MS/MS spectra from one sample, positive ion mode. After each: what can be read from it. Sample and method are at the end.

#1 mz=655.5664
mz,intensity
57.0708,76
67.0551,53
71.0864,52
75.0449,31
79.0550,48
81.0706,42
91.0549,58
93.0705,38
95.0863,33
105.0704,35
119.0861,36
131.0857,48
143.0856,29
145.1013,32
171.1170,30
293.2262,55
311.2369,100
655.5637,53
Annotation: Low-mass fragments fit 91.0549 C7H7+, 71.0864 C5H11+, 67.0551 C5H7+. Elutes at 7.4 min. Collision energy 40.

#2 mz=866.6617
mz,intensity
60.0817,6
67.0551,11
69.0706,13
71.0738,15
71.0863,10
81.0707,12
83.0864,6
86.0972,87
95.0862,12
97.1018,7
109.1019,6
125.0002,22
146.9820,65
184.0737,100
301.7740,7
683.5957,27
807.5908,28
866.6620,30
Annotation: Ion formula probably C48H94NNaO8P+. Likely class: Glycerophospholipids. This ion alone may not settle the call. Confidence 0.82. Elutes at 7.5 min. Collision energy 40.

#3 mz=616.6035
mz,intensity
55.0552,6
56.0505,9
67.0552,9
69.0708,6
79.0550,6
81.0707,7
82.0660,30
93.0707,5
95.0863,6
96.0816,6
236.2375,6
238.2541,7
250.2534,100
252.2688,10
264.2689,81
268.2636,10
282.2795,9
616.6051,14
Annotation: Ion formula C41H78NO2+; adduct and structure open. Elutes at 7.5 min. Collision energy 40.

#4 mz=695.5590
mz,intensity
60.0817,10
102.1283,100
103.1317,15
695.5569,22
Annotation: Ion formula C43H76NaO5+; adduct and structure open. This ion alone may not settle the call. Much of the strong signal is not assigned to this ion. The spectrum may be mixed. Elutes at 7.4 min. Collision energy 40.

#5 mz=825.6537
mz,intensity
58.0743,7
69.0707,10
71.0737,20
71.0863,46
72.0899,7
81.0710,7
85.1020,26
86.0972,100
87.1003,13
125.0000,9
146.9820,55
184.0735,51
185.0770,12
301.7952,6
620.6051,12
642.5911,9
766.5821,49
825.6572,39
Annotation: Likely the lipid PC O-40:4 (C48H90NO7P, [M+H]+). What was isolated is the M+1 isotope of that ion. Confidence 0.84. Elutes at 7.3 min. Collision energy 40.

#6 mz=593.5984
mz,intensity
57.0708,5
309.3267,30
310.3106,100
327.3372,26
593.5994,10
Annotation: Ion formula probably C38H77N2O2+. This spectrum alone may not be enough to confirm it. Elutes at 7.4 min. Collision energy 40.

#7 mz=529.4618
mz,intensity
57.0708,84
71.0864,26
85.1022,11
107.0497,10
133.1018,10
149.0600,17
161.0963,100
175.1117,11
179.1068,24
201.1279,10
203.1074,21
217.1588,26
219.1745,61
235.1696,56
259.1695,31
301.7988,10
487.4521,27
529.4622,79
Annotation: Ion formula probably C35H61O3+. Confidence 0.69. Elutes at 7.3 min. Collision energy 40.
Ranked candidates: CCCCCCCCCCCCCCCCCCOC(=O)CC(O)c1cc(C(C)(C)C)c(O)c(C(C)(C)C)c1 as [M+H-H2O]+, p=0.30; CCCCCCCCCCCCCCCCCCOC(=O)C=Cc1cc(C(C)(C)C)c(O)c(C(C)(C)C)c1 as [M+H]+, p=0.12; not listed, p=0.58

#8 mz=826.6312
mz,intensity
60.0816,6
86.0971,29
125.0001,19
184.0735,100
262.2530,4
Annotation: Ion formula probably C47H89NO8P+. The spectrum may be mixed. Elutes at 7.3 min. Collision energy 40.

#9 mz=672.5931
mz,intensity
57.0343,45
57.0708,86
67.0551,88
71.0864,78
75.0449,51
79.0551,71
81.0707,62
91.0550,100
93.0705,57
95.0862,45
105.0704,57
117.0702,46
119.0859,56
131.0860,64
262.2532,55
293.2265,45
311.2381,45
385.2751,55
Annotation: Ion formula probably C43H78NO4+. This ion alone may not settle the call. Confidence 0.82. Elutes at 7.5 min. Collision energy 40.

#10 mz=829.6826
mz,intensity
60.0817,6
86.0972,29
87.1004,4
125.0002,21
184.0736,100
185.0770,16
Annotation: Ion formula probably C47H94N2O7P+. Confidence 0.64. Elutes at 7.3 min. Collision energy 40.

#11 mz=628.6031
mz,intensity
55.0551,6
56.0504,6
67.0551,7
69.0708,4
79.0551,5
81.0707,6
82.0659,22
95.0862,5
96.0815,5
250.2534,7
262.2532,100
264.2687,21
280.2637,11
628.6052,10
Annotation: Ion formula C42H78NO2+; adduct and structure open. Elutes at 7.2 min. Collision energy 40.

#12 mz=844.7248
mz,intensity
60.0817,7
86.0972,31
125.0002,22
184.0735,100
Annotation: Ion formula probably C48H99N3O6P+. This ion alone may not settle the call. Confidence 0.79. The spectrum may be mixed. Elutes at 7.5 min. Collision energy 40.

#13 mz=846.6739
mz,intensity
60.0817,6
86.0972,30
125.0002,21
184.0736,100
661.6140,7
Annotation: Ion formula probably C49H94NNaO6P+. This ion alone may not settle the call. Confidence 0.52. Elutes at 7.2 min. Collision energy 40.

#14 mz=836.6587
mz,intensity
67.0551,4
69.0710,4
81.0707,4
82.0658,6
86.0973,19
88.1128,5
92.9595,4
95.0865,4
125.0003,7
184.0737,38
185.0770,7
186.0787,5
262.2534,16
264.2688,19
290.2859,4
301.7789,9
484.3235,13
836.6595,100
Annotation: Low-mass fragments fit 88.1128 C5H14N+, 86.0973 C5H12N+, 82.0658 C5H8N+. Elutes at 7.3 min. Collision energy 40.

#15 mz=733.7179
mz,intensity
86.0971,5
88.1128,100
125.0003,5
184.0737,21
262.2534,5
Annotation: Low-mass fragments fit 88.1128 C5H14N+, 86.0971 C5H12N+. Formula candidates: C47H93N2O3+, score 0.63. Top candidate: [M+H]+ of C47H92N2O3. Elutes at 7.4 min. Collision energy 40.

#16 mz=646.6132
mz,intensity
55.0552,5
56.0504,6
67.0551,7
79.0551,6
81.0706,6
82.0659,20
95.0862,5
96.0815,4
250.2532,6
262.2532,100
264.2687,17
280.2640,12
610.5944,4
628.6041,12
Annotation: Ion formula C42H80NO3+; adduct and structure open. Elutes at 7.2 min. Collision energy 40.

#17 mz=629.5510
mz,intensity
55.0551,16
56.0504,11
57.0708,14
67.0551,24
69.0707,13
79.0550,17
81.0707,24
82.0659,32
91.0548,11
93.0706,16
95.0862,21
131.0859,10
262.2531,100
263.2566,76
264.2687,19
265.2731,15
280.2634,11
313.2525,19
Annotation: Low-mass fragments fit 82.0659 C5H8N+, 81.0707 C6H9+, 67.0551 C5H7+. Elutes at 7.3 min. Collision energy 40.

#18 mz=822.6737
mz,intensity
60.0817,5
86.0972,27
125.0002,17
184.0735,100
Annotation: Low-mass fragments fit 86.0972 C5H12N+, 60.0817 C3H10N+. Elutes at 7.4 min. Collision energy 40.

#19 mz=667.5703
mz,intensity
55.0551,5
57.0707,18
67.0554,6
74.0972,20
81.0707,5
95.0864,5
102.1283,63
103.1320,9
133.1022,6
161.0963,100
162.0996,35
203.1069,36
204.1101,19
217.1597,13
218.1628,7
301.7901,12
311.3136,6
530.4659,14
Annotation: Low-mass fragments fit 102.1283 C6H16N+, 74.0972 C4H12N+, 57.0707 C4H9+. Elutes at 7.4 min. Collision energy 40.

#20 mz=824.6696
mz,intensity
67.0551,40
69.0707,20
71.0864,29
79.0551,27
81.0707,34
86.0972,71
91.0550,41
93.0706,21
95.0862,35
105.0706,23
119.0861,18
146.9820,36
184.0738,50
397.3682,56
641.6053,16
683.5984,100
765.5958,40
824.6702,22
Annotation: Ion formula C46H93N2NaO6P+; adduct and structure open. Likely class: Sphingolipids. What was isolated is the M+1 isotope of that ion. Confidence 0.96. The spectrum may be mixed. Elutes at 7.2 min. Collision energy 40.

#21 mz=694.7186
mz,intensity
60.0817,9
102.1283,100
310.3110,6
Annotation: Low-mass fragments fit 102.1283 C6H16N+, 60.0817 C3H10N+. Formula candidates: C44H92N3O2+, score 0.45. Elutes at 7.3 min. Collision energy 40.

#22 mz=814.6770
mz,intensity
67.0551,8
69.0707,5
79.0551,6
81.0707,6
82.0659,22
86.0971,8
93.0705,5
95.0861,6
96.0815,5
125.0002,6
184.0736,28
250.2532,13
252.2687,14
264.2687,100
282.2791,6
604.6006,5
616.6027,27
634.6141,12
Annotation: Ion formula C47H92NO9+; adduct and structure open. Elutes at 7.3 min. Collision energy 40.

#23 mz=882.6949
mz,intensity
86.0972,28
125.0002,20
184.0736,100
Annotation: Ion formula probably C51H97NO8P+. Likely class: Glycerophospholipids. Confidence 0.84. Elutes at 7.3 min. Collision energy 40.

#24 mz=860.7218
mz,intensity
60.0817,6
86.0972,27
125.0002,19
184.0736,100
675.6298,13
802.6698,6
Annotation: Low-mass fragments fit 86.0972 C5H12N+, 60.0817 C3H10N+. Elutes at 7.3 min. Collision energy 40.

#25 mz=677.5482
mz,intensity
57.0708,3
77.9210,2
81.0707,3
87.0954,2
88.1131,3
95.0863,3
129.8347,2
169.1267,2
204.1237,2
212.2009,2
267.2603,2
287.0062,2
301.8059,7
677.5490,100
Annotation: Ion formula probably C43H74NaO4+. This ion alone may not settle the call. Elutes at 7.4 min. Collision energy 40.

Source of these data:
Source: Homo sapiens; Rickettsia parkeri
Mass spectrometer: Thermo Q Exactive HF hybrid Orbitrap
Material: A549 cells
Time: 4 days
Treatment: Rickettsia parkeri infection
Strain: A549
Title: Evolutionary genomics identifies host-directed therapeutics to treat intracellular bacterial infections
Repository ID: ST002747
